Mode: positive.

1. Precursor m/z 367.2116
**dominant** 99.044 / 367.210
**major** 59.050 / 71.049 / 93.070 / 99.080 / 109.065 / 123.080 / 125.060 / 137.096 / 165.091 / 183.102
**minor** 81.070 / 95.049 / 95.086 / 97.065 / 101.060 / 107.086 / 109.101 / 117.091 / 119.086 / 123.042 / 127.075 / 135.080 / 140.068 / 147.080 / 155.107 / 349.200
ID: Ion formula C20H31O6+; adduct and structure open. This scan alone may not settle the call. Estimated probability 0.98. It comes off at 158 s.
Peaks: 367.210: C20H31O6+ (precursor) | 349.200: C20H29O5+ (loss of H2O) | 183.102: C10H15O3+ (loss of C10H16O3) | 165.091: C10H13O2+ | 155.107: C9H15O2+ | 147.080: C10H11O+ | 137.096: C9H13O+ | 135.080: C9H11O+ | 127.075: C7H11O2+ | 125.060: C7H9O2+ | 119.086: C9H11+ | 117.091: C6H13O2+ | 109.101: C8H13+ | 109.065: C7H9O+ | 107.086: C8H11+ | 101.060: C5H9O2+ | 99.080: C6H11O+ | 99.044: C5H7O2+ | 97.065: C6H9O+ | 95.086: C7H11+ | 95.049: C6H7O+ | 93.070: C7H9+ | 81.070: C6H9+ | 71.049: C4H7O+ | 59.050: C3H7O+

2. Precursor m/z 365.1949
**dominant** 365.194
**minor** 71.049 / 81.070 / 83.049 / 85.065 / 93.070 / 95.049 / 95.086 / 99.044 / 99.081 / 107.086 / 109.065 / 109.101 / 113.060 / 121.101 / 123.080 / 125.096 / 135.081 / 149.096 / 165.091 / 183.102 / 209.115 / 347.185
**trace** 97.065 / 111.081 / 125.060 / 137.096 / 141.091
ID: Precursor loses H2O to 347.185. Tentative formulas, best first: C20H29O6+ 0.90. The first would be C20H28O6 as [M+H]+. If C20H29O6+: fragment formulas: 347.185 C20H27O5+, 183.102 C10H15O3+, 165.091 C10H13O2+, 149.096 C10H13O+, 141.091 C8H13O2+, 137.096 C9H13O+, 135.081 C9H11O+, 125.096 C8H13O+, 125.060 C7H9O2+, 121.101 C9H13+, 113.060 C6H9O2+, 111.081 C7H11O+, 109.101 C8H13+, 109.065 C7H9O+, 107.086 C8H11+, 99.081 C6H11O+, 99.044 C5H7O2+, 97.065 C6H9O+, 95.086 C7H11+, 95.049 C6H7O+, 93.070 C7H9+, 85.065 C5H9O+, 83.049 C5H7O+, 81.070 C6H9+, 71.049 C4H7O+. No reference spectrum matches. It comes off at 163 s.

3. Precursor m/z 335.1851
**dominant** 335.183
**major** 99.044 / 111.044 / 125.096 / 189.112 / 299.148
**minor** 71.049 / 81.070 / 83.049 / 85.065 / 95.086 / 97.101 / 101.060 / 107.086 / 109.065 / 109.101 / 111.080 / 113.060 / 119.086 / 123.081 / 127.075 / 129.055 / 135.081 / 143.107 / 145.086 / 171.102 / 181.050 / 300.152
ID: Small ions: 145.086 C7H13O3+, 143.107 C8H15O2+, 135.081 C9H11O+, 129.055 C6H9O3+, 127.075 C7H11O2+, 125.096 C8H13O+, 119.086 C9H11+, 113.060 C6H9O2+, 111.080 C7H11O+, 111.044 C6H7O2+, 109.101 C8H13+, 109.065 C7H9O+, 107.086 C8H11+, 101.060 C5H9O2+, 99.044 C5H7O2+, 97.101 C7H13+, 95.086 C7H11+, 85.065 C5H9O+, 83.049 C5H7O+, 81.070 C6H9+, 71.049 C4H7O+. No confident formula. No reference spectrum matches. It comes off at 155 s.

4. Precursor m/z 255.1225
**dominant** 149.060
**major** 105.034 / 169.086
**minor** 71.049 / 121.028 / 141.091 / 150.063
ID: Tentatively 2-[2-(2-hydroxyethoxy)ethoxy]ethyl benzoate, O=C(OCCOCCOCCO)c1ccccc1 (C13H18O5, [M+H]+). Class: Benzene and substituted derivatives. Estimated probability 0.62. It comes off at 150 s.
Peaks: 169.086: C9H13O3+ (loss of C4H6O2) | 149.060: C9H9O2+ (loss of C4H10O3) | 141.091: C8H13O2+ (loss of C5H6O3) | 121.028: C7H5O2+ (loss of C6H14O3) | 105.034: C7H5O+ (loss of C6H14O4) | 71.049: C4H7O+ (loss of C9H12O4)
Candidates for C13H18O5 [M+H]+, with the chance of each: 2-[2-(2-hydroxyethoxy)ethoxy]ethyl benzoate, O=C(OCCOCCOCCO)c1ccccc1 62% | other 38%

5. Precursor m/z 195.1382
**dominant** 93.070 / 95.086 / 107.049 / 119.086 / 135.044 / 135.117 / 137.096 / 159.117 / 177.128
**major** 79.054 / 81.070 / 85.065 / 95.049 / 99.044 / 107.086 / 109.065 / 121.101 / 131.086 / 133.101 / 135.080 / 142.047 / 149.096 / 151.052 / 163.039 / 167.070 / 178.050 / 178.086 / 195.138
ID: C12H19O2+; most likely C12H18O2 as [M+H]+. No structure assigned. Estimated probability 1.00. It comes off at 158 s.
Peaks: 195.138: C12H19O2+ (precursor) | 177.128: C12H17O+ (loss of H2O) | 159.117: C12H15+ (loss of 2 H2O) | 149.096: C10H13O+ (loss of C2H6O) | 137.096: C9H13O+ (loss of C3H6O) | 135.117: C10H15+ (loss of C2H4O2) | 135.080: C9H11O+ (loss of C3H8O) | 133.101: C10H13+ (loss of C2H6O2) | 131.086: C10H11+ (loss of C2H8O2) | 121.101: C9H13+ (loss of C3H6O2) | 119.086: C9H11+ (loss of C3H8O2) | 109.065: C7H9O+ (loss of C5H10O) | 107.086: C8H11+ (loss of C4H8O2) | 107.049: C7H7O+ (loss of C5H12O) | 99.044: C5H7O2+ (loss of C7H12) | 95.086: C7H11+ (loss of C5H8O2) | 95.049: C6H7O+ (loss of C6H12O) | 93.070: C7H9+ (loss of C5H10O2) | 85.065: C5H9O+ (loss of C7H10O) | 81.070: C6H9+ (loss of C6H10O2) | 79.054: C6H7+ (loss of C6H12O2)
Candidates for C12H18O2 [M+H]+, with the chance of each: C=C(C)C1CC=C(C)C(OC(C)=O)C1 12% | 4-ethenyldeca-3,5,7-triene-2,9-diol, C=CC(C=CC=CC(C)O)=CC(C)O 4% | other 84%

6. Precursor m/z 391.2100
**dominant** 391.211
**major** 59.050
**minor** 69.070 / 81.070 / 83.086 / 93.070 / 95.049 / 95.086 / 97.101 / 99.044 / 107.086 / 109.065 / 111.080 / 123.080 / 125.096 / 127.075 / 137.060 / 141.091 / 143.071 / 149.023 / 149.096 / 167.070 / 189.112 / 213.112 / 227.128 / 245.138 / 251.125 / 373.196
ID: Ion formula probably C22H31O6+. This scan alone may not settle the call. Estimated probability 0.65. It comes off at 155 s.
Peaks: 391.211: C22H31O6+ (precursor) | 245.138: C12H21O5+ (loss of C10H10O) | 227.128: C12H19O4+ (loss of C10H12O2) | 213.112: C11H17O4+ (loss of C11H14O2) | 189.112: C9H17O4+ | 167.070: C9H11O3+ | 149.096: C10H13O+ | 149.023: C8H5O3+ | 143.071: C7H11O3+ | 141.091: C8H13O2+ | 137.060: C8H9O2+ | 127.075: C7H11O2+ | 125.096: C8H13O+ | 111.080: C7H11O+ | 109.065: C7H9O+ | 107.086: C8H11+ | 99.044: C5H7O2+ | 97.101: C7H13+ | 95.086: C7H11+ | 95.049: C6H7O+ | 93.070: C7H9+ | 83.086: C6H11+ | 81.070: C6H9+ | 69.070: C5H9+ | 59.050: C3H7O+

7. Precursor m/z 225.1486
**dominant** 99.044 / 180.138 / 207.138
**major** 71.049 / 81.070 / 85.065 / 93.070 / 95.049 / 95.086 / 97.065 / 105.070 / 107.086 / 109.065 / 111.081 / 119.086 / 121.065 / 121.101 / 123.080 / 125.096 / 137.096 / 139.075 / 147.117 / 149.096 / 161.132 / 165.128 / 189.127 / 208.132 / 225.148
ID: C13H21O3+; most likely C13H20O3 as [M+H]+. No structure assigned. Estimated probability 0.87. It comes off at 153 s.
Peaks: 225.148: C13H21O3+ (precursor) | 207.138: C13H19O2+ (loss of H2O) | 189.127: C13H17O+ (loss of 2 H2O) | 165.128: C11H17O+ (loss of C2H4O2) | 161.132: C12H17+ (loss of CH2O2 + H2O) | 149.096: C10H13O+ (loss of C3H8O2) | 147.117: C11H15+ (loss of C2H6O3) | 139.075: C8H11O2+ (loss of C5H10O) | 137.096: C9H13O+ (loss of C4H8O2) | 125.096: C8H13O+ (loss of C5H8O2) | 121.101: C9H13+ (loss of C4H8O3) | 121.065: C8H9O+ (loss of C5H12O2) | 119.086: C9H11+ (loss of C4H10O3) | 111.081: C7H11O+ (loss of C6H10O2) | 109.065: C7H9O+ (loss of C6H12O2) | 107.086: C8H11+ (loss of C5H10O3) | 105.070: C8H9+ (loss of C5H12O3) | 99.044: C5H7O2+ (loss of C8H14O) | 97.065: C6H9O+ (loss of C7H12O2) | 95.086: C7H11+ (loss of C6H10O3) | 95.049: C6H7O+ (loss of C7H14O2) | 93.070: C7H9+ (loss of C6H12O3) | 85.065: C5H9O+ (loss of C8H12O2) | 81.070: C6H9+ (loss of C7H12O3) | 71.049: C4H7O+ (loss of C9H14O2)

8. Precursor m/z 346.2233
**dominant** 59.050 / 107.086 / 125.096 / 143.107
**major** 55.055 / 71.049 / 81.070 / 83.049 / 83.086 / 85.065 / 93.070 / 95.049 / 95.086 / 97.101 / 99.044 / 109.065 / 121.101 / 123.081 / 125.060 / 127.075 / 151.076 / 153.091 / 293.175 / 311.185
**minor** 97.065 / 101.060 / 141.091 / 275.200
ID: C17H32NO6+; most likely C17H28O6 as [M+NH4]+. No structure assigned. Estimated probability 0.83. It comes off at 148 s.
Peaks: 311.185: C17H27O5+ (loss of H2O + NH3) | 293.175: C17H25O4+ (loss of 2 H2O + NH3) | 153.091: C9H13O2+ (loss of C8H19NO4) | 151.076: C9H11O2+ (loss of C8H21NO4) | 143.107: C8H15O2+ | 141.091: C8H13O2+ | 127.075: C7H11O2+ | 125.096: C8H13O+ | 125.060: C7H9O2+ | 121.101: C9H13+ | 109.065: C7H9O+ | 107.086: C8H11+ | 101.060: C5H9O2+ | 99.044: C5H7O2+ | 97.101: C7H13+ | 97.065: C6H9O+ | 95.086: C7H11+ | 95.049: C6H7O+ | 93.070: C7H9+ | 85.065: C5H9O+ | 83.086: C6H11+ | 83.049: C5H7O+ | 81.070: C6H9+ | 71.049: C4H7O+ | 59.050: C3H7O+ | 55.055: C4H7+

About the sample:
Species: Homo sapiens
Mass spectrometer: Q Exactive
This injection: material: oral cavity swab; time: day 6; extract: ethanol-water (9:1); method: C18 reverse phase, positive ESI, Q Exactive
